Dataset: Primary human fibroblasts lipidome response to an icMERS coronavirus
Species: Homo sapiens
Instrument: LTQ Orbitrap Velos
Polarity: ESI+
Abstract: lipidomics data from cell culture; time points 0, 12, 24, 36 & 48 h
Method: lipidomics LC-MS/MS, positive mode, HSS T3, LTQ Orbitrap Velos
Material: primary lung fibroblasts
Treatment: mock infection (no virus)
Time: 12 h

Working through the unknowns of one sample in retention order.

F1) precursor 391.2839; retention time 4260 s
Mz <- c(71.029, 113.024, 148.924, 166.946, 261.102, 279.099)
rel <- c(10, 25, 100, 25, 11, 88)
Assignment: Ion formula probably C24H39O4+. A better scan would help confirm this. Some main peaks are unassigned, so the spectrum may be mixed.

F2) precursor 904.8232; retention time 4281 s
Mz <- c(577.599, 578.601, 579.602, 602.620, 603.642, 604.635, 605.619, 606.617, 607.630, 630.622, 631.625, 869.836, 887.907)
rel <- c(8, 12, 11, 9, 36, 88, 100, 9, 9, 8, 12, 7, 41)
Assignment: Ion formula probably C57H108NO6+. The selected precursor is its M+2 isotope peak.

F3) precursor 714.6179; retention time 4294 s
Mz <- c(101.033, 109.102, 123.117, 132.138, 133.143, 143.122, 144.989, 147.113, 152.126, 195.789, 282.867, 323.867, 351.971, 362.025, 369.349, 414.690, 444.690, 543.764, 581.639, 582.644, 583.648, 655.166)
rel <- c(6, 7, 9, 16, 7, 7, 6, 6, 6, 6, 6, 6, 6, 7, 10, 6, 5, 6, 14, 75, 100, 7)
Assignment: Ion formula probably C49H80NO2+. Some main peaks are unassigned, so the spectrum may be mixed.

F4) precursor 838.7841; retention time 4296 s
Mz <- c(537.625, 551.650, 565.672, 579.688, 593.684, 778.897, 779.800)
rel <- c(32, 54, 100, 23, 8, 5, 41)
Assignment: Ion formula probably C52H104NO6+.

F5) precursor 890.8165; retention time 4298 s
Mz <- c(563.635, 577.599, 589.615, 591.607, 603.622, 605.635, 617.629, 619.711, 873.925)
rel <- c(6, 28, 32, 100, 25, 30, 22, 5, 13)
ann <- c(NA, NA, NA, "C40H79O2+", NA, NA, NA, "C44H91+", NA)
Assignment: Composition C56H108NO6+; not identified further. Likely class: Glycerolipids. A better scan would help confirm this. Estimated probability 0.95.

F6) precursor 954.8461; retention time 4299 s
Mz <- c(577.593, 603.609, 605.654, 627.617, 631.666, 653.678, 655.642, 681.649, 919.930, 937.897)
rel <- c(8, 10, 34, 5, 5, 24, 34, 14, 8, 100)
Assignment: Ion formula probably C61H112NO6+.

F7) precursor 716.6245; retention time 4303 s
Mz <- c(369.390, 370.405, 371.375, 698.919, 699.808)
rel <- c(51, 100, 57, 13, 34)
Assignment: Ion formula probably C49H80NO2+. The selected precursor is its M+2 isotope peak. Estimated probability 0.58.

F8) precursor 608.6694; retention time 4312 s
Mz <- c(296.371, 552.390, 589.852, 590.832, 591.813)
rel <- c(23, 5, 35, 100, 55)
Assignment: Reads as inorganic or metal-containing ion. Estimated probability 0.80.

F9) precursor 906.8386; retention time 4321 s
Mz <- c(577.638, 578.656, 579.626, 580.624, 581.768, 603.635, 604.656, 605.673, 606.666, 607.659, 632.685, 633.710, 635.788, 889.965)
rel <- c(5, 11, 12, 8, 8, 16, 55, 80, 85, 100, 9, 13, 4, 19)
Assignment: Ion formula probably C57H110NO6+. The selected precursor is its M+2 isotope peak.

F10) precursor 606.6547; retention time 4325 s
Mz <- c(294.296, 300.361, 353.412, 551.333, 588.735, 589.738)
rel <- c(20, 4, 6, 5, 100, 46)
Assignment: Reads as inorganic or metal-containing ion. A better scan would help confirm this. Estimated probability 0.78.

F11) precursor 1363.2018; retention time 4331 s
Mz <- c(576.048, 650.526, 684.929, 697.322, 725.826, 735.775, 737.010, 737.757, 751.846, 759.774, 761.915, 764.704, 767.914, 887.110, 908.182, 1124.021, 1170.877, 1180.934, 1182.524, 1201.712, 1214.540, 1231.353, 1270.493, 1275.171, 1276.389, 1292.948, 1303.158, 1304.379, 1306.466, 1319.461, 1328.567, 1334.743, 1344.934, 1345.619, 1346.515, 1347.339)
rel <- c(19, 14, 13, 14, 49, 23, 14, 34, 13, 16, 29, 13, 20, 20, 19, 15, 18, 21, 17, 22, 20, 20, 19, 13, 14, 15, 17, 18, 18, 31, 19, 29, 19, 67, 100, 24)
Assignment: Ion formula probably C94H156NO4+. This ion alone may not settle the call. Some main peaks are unassigned, so the spectrum may be mixed.

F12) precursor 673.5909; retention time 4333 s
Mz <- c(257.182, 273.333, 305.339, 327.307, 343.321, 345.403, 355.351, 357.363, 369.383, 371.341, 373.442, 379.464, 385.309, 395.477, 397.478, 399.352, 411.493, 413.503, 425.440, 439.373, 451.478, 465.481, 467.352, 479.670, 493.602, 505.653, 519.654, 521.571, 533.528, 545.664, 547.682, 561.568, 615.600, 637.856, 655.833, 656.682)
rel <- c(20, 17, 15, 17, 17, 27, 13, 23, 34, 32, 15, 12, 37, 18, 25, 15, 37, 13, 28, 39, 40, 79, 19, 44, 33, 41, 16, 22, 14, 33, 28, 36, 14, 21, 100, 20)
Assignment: Ion formula probably C47H77O2+. This ion alone may not settle the call. Some main peaks are unassigned, so the spectrum may be mixed.

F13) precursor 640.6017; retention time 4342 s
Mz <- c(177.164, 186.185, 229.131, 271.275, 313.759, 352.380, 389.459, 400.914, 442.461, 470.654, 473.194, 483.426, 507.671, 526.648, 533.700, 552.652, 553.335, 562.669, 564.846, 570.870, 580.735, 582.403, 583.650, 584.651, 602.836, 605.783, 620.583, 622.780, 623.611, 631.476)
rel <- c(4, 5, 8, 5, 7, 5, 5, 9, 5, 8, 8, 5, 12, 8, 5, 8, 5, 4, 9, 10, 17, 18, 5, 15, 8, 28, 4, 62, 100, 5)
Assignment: Reads as inorganic or metal-containing ion. Estimated probability 0.65.

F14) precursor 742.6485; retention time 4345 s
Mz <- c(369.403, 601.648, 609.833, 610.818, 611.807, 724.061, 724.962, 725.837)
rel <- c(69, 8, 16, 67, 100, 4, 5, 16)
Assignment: Ion formula probably C51H84NO2+. A better scan would help confirm this. Some main peaks are unassigned, so the spectrum may be mixed.

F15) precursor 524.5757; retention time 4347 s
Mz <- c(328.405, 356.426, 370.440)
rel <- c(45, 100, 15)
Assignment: Composition C35H74NO+; not identified further. A better scan would help confirm this.

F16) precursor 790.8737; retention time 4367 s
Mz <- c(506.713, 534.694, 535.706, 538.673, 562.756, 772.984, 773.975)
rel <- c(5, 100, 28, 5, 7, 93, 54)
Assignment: Ion formula probably C54H112NO+. A better scan would help confirm this.
